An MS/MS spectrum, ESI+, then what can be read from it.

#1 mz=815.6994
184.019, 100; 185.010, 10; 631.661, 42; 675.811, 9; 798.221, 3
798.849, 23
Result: Best ion formula, uncertain: C47H96N2O6P+. It comes off at 66.4 min.

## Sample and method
Source: Homo sapiens
MS platform: LTQ Orbitrap Velos
Preparation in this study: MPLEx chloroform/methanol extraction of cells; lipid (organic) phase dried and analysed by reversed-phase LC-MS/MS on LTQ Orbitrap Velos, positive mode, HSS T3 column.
Extract: MPLEx chloroform/methanol, lipid phase
Treatment: icMERS-CoV infection
Material: primary human airway epithelial cells
Time: 12 h
Method: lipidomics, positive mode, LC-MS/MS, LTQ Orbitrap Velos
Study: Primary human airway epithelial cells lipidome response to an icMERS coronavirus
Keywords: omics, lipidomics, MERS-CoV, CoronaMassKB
